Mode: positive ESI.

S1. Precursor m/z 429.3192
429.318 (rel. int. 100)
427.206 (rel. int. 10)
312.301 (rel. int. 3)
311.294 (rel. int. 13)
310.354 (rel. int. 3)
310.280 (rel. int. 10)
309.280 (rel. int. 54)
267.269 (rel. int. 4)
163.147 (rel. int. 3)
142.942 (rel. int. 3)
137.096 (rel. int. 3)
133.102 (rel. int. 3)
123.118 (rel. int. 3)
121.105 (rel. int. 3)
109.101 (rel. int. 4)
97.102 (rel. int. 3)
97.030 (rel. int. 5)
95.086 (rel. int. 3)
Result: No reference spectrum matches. No formula scored well. By mass alone: 133.102 C10H13+, 109.101 C8H13+, 97.102 C7H13+, 95.086 C7H11+. tR 7.9 min.

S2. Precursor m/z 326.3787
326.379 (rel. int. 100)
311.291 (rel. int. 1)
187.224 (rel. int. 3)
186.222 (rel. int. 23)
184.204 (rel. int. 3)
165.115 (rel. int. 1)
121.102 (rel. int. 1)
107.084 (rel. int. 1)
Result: Likely Didecyl-dimethylammonium, CCCCCCCCCC[N+](C)(C)CCCCCCCCCC or a close isomer (C22H48N, [M]+). Likely class: Organonitrogen compounds. This scan alone may not settle the call. tR 8.1 min.
Peak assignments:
326.379: C22H48N+ (precursor)
186.222: C12H28N+ (loss of C10H20)
Possible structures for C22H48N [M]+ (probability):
Didecyl-dimethylammonium, CCCCCCCCCC[N+](C)(C)CCCCCCCCCC 0.77
none of these 0.23

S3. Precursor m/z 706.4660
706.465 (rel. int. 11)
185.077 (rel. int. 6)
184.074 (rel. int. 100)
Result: Ion C36H69NO10P+, likely [M+H]+ of C36H68NO10P; structure open. Likely class: Glycerophospholipids. tR 8.1 min.
Peak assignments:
706.465: C36H69NO10P+ (precursor)
184.074: C5H15NO4P+

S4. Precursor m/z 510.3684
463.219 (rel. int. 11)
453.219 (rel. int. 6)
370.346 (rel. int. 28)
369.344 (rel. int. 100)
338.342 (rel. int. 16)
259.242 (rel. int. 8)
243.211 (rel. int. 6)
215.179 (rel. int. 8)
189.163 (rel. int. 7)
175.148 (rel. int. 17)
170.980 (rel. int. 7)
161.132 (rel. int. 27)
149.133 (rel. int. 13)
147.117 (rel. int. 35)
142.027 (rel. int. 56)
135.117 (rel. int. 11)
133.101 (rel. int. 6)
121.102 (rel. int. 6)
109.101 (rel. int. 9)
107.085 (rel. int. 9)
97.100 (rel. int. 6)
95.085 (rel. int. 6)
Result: Ion formula probably C29H53NO4P+. This scan alone may not settle the call. tR 8.2 min.
Peak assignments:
338.342: C22H44NO+ (loss of C7H9O3P)
259.242: C19H31+
243.211: C18H27+
175.148: C13H19+
161.132: C12H17+
149.133: C11H17+
147.117: C11H15+
142.027: C2H9NO4P+
135.117: C10H15+
133.101: C10H13+
121.102: C9H13+
109.101: C8H13+
107.085: C8H11+
95.085: C7H11+

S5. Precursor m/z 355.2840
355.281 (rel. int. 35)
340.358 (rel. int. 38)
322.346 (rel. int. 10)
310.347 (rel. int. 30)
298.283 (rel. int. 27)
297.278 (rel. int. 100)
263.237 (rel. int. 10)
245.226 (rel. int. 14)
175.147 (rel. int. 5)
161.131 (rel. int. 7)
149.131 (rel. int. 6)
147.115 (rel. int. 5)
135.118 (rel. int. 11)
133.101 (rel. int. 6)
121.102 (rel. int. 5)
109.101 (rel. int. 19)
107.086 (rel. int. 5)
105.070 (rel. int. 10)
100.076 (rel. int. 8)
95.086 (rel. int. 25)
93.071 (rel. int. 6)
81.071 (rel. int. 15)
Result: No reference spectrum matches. No formula scored well. By mass alone: 135.118 C10H15+, 133.101 C10H13+, 121.102 C9H13+, 109.101 C8H13+, 107.086 C8H11+, 105.070 C8H9+, 100.076 C5H10NO+, 95.086 C7H11+, 81.071 C6H9+. tR 8.2 min.

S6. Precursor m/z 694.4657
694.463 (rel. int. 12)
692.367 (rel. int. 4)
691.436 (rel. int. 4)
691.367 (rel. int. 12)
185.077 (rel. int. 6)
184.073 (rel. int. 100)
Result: Probably PC 27:1;O2, C35H68NO10P, as [M+H]+. tR 8.3 min.
Peak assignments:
694.463: C35H69NO10P+ (precursor)
184.073: C5H15NO4P+

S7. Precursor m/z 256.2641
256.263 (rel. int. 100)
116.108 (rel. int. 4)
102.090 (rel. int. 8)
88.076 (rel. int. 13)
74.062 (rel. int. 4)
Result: Tentatively Palmitamide, CCCCCCCCCCCCCCCC(N)=O or a related isomer (C16H33NO, [M+H]+). tR 8.4 min.
Peak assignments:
256.263: C16H34NO+ (precursor)
116.108: C6H14NO+ (loss of C10H20)
88.076: C4H10NO+ (loss of C12H24)
Possible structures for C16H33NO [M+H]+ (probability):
Palmitamide, CCCCCCCCCCCCCCCC(N)=O 0.44
N-tetradecylacetamide, CCCCCCCCCCCCCCNC(C)=O 0.04
none of these 0.52

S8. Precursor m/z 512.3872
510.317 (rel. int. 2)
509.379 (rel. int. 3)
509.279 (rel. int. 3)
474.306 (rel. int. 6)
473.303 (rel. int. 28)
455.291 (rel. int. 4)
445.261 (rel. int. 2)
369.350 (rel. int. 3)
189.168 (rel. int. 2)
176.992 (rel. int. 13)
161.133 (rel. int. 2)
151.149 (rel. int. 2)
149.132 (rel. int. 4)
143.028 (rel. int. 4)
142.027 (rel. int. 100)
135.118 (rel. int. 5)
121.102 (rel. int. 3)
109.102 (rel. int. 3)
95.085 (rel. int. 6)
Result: Ion formula probably C29H55NO4P+. tR 8.4 min.
Peak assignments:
142.027: C2H9NO4P+
135.118: C10H15+
95.085: C7H11+
Possible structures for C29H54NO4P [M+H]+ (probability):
CC(C)CCCC(C)C1CCC2C3CCC4CC(NCCOP(=O)(O)O)CCC4(C)C3CCC12C (in silico) 0.12
CC(C)CCCC(C)C1CCC2C3CCC4CC(OP(=O)(O)OCCN)CCC4(C)C3CCC12C (in silico) 0.04
none of these 0.84

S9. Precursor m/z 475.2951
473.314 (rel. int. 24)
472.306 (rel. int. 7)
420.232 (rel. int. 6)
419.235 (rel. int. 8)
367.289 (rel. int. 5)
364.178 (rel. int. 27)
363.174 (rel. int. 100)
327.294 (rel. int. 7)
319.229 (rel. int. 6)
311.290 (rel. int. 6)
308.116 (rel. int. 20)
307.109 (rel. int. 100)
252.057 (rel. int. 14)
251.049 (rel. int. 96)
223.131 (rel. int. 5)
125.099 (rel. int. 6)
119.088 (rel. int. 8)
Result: Ion C28H44O4P+, likely [M+H]+ of C28H43O4P; structure open. tR 8.5 min.

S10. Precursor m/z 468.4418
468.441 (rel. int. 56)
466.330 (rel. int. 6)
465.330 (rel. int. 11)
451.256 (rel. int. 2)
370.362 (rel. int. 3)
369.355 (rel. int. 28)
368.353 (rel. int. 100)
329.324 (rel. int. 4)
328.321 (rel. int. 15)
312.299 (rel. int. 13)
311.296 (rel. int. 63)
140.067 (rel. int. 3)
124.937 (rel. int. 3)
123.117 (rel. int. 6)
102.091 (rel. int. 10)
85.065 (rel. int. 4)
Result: Tentatively CCCCCCCCCCCCCCCCCC(=O)OCCN1C(C)(C)CC(O)CC1(C)C or a related isomer (C29H57NO3, [M+H]+). Likely class: Fatty Acyls. tR 8.6 min.
Peak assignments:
468.441: C29H58NO3+ (precursor)
368.353: C23H46NO2+ (loss of C6H12O)
328.321: C20H42NO2+ (loss of C9H16O)
311.296: C20H39O2+ (loss of C9H19NO)
123.117: C9H15+
102.091: C5H12NO+
Possible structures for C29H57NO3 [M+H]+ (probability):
CCCCCCCCCCCCCCCCCC(=O)OCCN1C(C)(C)CC(O)CC1(C)C 0.61
none of these 0.39

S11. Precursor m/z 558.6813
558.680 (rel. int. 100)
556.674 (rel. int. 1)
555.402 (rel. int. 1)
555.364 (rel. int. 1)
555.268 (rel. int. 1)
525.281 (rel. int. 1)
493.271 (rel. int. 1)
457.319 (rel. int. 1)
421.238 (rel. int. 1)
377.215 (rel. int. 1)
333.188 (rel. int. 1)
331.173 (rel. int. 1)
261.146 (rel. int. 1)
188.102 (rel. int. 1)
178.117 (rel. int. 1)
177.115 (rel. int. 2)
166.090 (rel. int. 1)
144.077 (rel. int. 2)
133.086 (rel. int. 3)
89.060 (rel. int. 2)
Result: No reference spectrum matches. No formula scored well. By mass alone: 144.077 C5H10N3O2+, 133.086 C6H13O3+, 89.060 C4H9O2+. Often a marker: 133.086 (polyethylene glycol unit), 89.060 (polyethylene glycol unit); isomers are possible. tR 8.7 min.

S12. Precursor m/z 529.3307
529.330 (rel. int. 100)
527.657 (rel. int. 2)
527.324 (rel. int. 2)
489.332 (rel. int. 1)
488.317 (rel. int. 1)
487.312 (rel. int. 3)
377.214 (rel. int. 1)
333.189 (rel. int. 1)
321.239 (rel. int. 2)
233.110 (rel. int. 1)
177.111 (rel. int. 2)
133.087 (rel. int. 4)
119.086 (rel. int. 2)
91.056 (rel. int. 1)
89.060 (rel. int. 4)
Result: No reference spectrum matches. No formula scored well. By mass alone: 133.087 C6H13O3+, 119.086 C9H11+, 89.060 C4H9O2+. Often a marker: 133.087 (polyethylene glycol unit), 89.060 (polyethylene glycol unit); isomers are possible. tR 8.8 min.

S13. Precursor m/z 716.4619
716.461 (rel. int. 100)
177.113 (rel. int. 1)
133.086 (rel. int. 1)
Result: Likely CCCCCCCCC=CCCCCCCCCOCCOCCOCCOCCOCCOCCOCCOC(=O)CS(=O)(=O)O or a close isomer (C34H66O12S, [M+NH4]+). tR 8.8 min.
Peak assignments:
716.461: C34H70NO12S+ (precursor)
177.113: C8H17O4+
133.086: C6H13O3+
Possible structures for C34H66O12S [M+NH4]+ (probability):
CCCCCCCCC=CCCCCCCCCOCCOCCOCCOCCOCCOCCOCCOC(=O)CS(=O)(=O)O 0.83
none of these 0.17

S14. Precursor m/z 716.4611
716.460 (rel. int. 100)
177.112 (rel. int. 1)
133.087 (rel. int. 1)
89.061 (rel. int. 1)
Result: Likely CCCCCCCCC=CCCCCCCCCOCCOCCOCCOCCOCCOCCOCCOC(=O)CS(=O)(=O)O or a close isomer (C34H66O12S, [M+NH4]+). This scan alone may not settle the call. tR 8.8 min.
Peak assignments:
716.460: C34H70NO12S+ (precursor)
177.112: C8H17O4+
133.087: C6H13O3+
Possible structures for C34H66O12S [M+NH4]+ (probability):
CCCCCCCCC=CCCCCCCCCOCCOCCOCCOCCOCCOCCOCCOC(=O)CS(=O)(=O)O 0.72
none of these 0.28

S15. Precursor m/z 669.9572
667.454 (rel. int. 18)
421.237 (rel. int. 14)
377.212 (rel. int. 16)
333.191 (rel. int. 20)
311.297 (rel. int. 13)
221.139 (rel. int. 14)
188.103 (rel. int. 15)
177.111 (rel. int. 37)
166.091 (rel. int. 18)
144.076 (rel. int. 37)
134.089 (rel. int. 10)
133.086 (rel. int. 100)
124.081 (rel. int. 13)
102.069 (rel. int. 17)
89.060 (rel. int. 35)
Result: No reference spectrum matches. No formula scored well. By mass alone: 133.086 C6H13O3+, 89.060 C4H9O2+. Often a marker: 133.086 (polyethylene glycol unit), 89.060 (polyethylene glycol unit); isomers are possible. tR 8.9 min.

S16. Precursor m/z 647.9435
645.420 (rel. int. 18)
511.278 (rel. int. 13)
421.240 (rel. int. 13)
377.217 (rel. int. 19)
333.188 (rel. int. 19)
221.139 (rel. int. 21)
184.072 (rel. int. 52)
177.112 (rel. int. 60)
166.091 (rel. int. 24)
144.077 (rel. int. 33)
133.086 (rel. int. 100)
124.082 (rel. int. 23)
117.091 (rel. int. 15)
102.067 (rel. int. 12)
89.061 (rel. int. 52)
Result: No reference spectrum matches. No formula scored well. By mass alone: 144.077 C5H10N3O2+, 133.086 C6H13O3+, 117.091 C6H13O2+. Often a marker: 133.086 (polyethylene glycol unit); isomers are possible. tR 8.9 min.

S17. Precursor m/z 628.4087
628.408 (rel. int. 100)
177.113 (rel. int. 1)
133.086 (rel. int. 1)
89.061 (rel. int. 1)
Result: Tentatively CCCCCCCCC=CCCCCCCCCOCCOCCOCCOCCOCCOC(=O)CS(=O)(=O)O or a related isomer (C30H58O10S, [M+NH4]+). This scan alone may not settle the call. tR 8.9 min.
Peak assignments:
628.408: C30H62NO10S+ (precursor)
177.113: C8H17O4+
133.086: C6H13O3+
89.061: C4H9O2+
Possible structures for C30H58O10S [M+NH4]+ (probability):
CCCCCCCCC=CCCCCCCCCOCCOCCOCCOCCOCCOC(=O)CS(=O)(=O)O 0.59
none of these 0.41

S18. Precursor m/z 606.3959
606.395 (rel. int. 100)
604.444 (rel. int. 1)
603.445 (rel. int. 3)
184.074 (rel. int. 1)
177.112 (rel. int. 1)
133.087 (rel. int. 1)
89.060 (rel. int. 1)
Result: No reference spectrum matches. No formula scored well. By mass alone: 133.087 C6H13O3+, 89.060 C4H9O2+. Often a marker: 133.087 (polyethylene glycol unit), 89.060 (polyethylene glycol unit); isomers are possible. tR 9.0 min.

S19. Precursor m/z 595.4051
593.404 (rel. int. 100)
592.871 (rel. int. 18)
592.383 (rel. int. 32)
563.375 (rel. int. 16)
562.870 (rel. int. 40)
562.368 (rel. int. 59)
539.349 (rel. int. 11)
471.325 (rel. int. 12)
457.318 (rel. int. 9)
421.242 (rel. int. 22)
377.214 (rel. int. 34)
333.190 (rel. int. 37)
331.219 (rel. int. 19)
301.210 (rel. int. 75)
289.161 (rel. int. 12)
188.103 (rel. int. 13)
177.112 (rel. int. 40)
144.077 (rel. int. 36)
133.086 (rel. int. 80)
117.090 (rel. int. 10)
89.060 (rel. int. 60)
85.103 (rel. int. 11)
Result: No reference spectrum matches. No formula scored well. By mass alone: 144.077 C5H10N3O2+, 133.086 C6H13O3+, 89.060 C4H9O2+. Often a marker: 133.086 (polyethylene glycol unit), 89.060 (polyethylene glycol unit); isomers are possible. tR 9.0 min.

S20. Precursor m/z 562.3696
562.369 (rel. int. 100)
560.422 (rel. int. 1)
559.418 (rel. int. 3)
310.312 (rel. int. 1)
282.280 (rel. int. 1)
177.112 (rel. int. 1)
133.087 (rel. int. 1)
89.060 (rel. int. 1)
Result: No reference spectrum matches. No formula scored well. By mass alone: 133.087 C6H13O3+, 89.060 C4H9O2+. Often a marker: 133.087 (polyethylene glycol unit), 89.060 (polyethylene glycol unit); isomers are possible. tR 9.0 min.

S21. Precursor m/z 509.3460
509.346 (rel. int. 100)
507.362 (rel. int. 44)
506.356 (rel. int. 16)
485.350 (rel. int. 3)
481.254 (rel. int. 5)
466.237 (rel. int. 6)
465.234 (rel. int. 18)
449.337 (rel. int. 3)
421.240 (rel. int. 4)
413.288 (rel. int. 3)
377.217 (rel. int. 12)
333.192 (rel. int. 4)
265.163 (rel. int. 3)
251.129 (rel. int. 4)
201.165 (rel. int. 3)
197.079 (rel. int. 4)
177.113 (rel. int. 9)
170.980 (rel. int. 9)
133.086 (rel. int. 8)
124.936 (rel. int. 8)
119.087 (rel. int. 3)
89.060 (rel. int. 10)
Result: Ion formula probably C27H50NaO7+. This scan alone may not settle the call. tR 9.0 min.

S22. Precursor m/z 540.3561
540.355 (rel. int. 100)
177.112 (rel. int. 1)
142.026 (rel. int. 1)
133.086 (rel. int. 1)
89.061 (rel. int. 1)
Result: Tentatively CCCCCCCCC=CCCCCCCCCOCCOCCOCCOC(=O)CS(=O)(=O)O or a related isomer (C26H50O8S, [M+NH4]+). This scan alone may not settle the call. tR 9.0 min.
Peak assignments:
540.355: C26H54NO8S+ (precursor)
177.112: C8H17O4+
142.026: C6H6O4+•
133.086: C6H13O3+
Possible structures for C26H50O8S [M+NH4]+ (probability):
CCCCCCCCC=CCCCCCCCCOCCOCCOCCOC(=O)CS(=O)(=O)O 0.60
none of these 0.40

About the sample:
Species: Homo sapiens
Acquired on: maXis
Preparation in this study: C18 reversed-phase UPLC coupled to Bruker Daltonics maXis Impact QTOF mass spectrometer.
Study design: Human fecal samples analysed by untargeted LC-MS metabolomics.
Material: feces
Method: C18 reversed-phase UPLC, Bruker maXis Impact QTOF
Project: ONR - Human- QTOF
Accession: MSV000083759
